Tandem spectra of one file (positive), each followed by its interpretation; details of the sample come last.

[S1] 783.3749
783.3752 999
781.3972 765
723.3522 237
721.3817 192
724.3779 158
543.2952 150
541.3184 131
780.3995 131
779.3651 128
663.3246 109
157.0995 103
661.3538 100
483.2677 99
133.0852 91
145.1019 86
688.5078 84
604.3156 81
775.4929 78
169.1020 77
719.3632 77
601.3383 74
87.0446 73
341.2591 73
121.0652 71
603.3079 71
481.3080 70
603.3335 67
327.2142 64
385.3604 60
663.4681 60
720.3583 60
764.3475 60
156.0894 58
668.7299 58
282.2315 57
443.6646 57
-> Neutral losses: C2H4O2 to 723.3522. Small ions: 121.0652 C8H9O+, 87.0446 C4H7O2+. No confident formula. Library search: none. Observed at 6.1 min.

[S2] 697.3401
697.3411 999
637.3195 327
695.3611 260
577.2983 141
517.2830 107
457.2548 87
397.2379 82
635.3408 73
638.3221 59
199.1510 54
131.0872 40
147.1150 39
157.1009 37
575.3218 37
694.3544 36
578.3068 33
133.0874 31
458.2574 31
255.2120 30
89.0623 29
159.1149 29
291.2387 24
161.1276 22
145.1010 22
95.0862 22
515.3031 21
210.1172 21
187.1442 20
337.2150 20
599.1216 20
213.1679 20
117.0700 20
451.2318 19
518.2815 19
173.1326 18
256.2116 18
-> Neutral losses: C2H4O2 to 637.3195. Ion formula probably C33H54NaO14+. This scan alone may not settle the call. Observed at 6.1 min.

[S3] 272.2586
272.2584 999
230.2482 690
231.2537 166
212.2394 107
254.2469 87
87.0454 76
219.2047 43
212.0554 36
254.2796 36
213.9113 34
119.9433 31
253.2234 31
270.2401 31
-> Neutral losses: H2O to 254.2469, C2H2O to 230.2482. Ion C16H34NO2+, likely [M+H]+ of C16H33NO2; structure open. This scan alone may not settle the call. Observed at 6.1 min.

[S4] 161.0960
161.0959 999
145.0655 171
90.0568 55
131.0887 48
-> Ion C11H13O+, likely [M+H]+ of C11H12O; structure open. Observed at 6.2 min.

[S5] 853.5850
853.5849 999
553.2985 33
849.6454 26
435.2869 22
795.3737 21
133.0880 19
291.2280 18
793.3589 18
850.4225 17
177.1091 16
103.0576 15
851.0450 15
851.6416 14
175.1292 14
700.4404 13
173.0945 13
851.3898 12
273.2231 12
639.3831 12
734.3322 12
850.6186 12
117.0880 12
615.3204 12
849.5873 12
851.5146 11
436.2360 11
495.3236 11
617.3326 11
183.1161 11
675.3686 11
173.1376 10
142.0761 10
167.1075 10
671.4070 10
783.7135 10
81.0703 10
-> Ion formula probably C42H86NaO15+. Another ion of the same compound would help confirm this. Observed at 6.2 min.

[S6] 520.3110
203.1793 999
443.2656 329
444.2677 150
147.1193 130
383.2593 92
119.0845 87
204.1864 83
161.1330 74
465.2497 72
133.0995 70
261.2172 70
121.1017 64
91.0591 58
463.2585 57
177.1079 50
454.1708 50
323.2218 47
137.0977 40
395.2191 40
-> The ion is C25H46NO10+. This scan alone may not settle the call. Observed at 6.2 min.

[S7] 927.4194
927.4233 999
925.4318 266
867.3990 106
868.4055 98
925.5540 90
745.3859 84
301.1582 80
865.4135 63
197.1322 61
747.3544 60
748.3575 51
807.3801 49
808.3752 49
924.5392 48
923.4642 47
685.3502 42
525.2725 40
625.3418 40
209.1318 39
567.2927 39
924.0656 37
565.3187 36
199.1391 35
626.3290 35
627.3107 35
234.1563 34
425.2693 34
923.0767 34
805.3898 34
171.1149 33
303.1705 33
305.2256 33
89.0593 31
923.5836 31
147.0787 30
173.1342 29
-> Neutral losses: C2H4O2 to 867.3990, C6H12O6 to 747.3544. Small ions: 89.0593 C4H9O2+. No confident formula. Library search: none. Observed at 6.2 min.

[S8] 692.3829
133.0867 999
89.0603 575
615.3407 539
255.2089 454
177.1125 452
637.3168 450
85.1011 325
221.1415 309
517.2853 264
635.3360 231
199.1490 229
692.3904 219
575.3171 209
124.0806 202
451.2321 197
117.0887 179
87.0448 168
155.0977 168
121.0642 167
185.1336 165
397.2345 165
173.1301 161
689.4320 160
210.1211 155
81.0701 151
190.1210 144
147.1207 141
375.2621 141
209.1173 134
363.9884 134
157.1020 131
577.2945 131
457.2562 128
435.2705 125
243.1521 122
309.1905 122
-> Fragments: 517.2853 C22H45O13+, 199.1490 C15H19+, 177.1125 C8H17O4+, 89.0603 C4H9O2+, 87.0448 C4H7O2+, 85.1011 C6H13+. Ion formula probably C33H58NO14+. Observed at 6.2 min.

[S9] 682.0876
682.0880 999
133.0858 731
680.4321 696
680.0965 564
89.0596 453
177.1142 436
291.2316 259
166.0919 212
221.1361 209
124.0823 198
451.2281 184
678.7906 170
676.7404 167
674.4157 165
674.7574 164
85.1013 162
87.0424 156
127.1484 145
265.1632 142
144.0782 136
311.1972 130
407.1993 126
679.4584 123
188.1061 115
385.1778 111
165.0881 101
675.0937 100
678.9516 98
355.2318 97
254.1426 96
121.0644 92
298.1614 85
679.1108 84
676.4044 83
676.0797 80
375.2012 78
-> Small ions: 127.1484 C9H19+, 89.0596 C4H9O2+, 85.1013 C6H13+. Possible markers: 89.0596 (polyethylene glycol unit). No confident formula. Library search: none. Observed at 6.2 min.

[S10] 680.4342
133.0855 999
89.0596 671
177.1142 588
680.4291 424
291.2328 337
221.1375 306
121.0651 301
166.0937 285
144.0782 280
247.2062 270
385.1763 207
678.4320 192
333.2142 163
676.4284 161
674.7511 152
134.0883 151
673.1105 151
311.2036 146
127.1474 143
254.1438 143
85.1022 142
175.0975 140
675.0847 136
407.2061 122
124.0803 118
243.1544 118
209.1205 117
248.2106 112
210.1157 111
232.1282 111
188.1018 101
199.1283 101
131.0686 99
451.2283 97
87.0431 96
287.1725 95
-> Ion formula probably C35H63NNaO10+. Another ion of the same compound would help confirm this. Observed at 6.2 min.

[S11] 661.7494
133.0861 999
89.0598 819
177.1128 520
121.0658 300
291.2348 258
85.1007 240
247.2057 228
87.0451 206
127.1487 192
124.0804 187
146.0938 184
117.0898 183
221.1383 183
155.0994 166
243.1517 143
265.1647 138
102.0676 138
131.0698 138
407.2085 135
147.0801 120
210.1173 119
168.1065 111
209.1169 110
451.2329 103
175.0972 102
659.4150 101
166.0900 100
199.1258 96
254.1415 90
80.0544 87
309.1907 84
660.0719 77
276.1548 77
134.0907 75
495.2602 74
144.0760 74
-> Small ions: 127.1487 C9H19+, 89.0598 C4H9O2+, 85.1007 C6H13+. Possible markers: 89.0598 (polyethylene glycol unit). No confident formula. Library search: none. Observed at 6.2 min.

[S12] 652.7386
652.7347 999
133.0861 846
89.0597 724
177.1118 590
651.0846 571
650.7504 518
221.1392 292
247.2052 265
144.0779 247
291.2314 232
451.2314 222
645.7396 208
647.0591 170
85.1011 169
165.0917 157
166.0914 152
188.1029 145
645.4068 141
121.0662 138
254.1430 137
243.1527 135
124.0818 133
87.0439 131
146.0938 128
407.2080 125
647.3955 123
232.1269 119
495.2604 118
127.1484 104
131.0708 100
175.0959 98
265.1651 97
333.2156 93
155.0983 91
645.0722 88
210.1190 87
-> Small ions: 165.0917 C10H13O2+, 127.1484 C9H19+, 89.0597 C4H9O2+, 87.0439 C4H7O2+, 85.1011 C6H13+. Possible markers: 89.0597 (polyethylene glycol unit). No confident formula. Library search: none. Observed at 6.2 min.

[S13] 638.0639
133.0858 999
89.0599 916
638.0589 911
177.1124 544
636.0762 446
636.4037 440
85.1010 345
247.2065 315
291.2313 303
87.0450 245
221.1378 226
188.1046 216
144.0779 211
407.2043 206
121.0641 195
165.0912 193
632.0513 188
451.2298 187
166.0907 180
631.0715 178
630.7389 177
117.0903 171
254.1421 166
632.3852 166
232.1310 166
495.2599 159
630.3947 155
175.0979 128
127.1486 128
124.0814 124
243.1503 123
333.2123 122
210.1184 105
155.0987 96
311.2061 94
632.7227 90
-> Small ions: 127.1486 C9H19+, 89.0599 C4H9O2+, 85.1010 C6H13+. Possible markers: 89.0599 (polyethylene glycol unit). No confident formula. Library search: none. Observed at 6.2 min.

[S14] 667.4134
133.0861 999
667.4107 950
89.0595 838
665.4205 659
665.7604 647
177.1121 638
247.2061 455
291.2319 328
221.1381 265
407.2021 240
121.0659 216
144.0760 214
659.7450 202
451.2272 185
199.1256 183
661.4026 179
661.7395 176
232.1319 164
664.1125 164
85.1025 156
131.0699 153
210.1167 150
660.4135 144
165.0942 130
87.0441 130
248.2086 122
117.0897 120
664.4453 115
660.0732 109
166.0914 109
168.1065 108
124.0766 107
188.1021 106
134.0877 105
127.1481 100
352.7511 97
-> Small ions: 144.0760 C5H10N3O2+, 127.1481 C9H19+, 89.0595 C4H9O2+, 87.0441 C4H7O2+. Possible markers: 89.0595 (polyethylene glycol unit). No confident formula. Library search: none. Observed at 6.2 min.

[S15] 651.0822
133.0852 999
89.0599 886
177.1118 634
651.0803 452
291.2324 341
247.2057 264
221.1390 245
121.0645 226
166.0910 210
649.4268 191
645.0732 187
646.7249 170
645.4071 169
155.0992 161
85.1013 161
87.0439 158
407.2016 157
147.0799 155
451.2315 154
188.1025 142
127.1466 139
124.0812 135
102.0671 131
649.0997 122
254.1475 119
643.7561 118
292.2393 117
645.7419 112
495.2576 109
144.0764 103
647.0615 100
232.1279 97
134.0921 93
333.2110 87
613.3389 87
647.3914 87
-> Small ions: 144.0764 C5H10N3O2+, 89.0599 C4H9O2+, 87.0439 C4H7O2+, 85.1013 C6H13+. Possible markers: 89.0599 (polyethylene glycol unit). No confident formula. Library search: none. Observed at 6.2 min.

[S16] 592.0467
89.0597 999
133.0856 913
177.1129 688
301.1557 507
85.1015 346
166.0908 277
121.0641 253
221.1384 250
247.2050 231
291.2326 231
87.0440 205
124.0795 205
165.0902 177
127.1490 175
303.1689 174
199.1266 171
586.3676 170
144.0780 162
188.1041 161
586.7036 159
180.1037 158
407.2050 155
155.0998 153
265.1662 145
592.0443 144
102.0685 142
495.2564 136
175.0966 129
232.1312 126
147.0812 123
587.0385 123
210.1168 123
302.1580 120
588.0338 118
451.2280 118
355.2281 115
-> Small ions: 89.0597 C4H9O2+, 87.0440 C4H7O2+, 85.1015 C6H13+. Possible markers: 89.0597 (polyethylene glycol unit). No confident formula. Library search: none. Observed at 6.2 min.

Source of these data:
Source: Homo sapiens
MS platform: maXis
Study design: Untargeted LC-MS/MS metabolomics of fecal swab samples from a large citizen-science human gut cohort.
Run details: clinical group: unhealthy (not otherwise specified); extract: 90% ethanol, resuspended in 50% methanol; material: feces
Project: AmericanGut3K dataset
Accession: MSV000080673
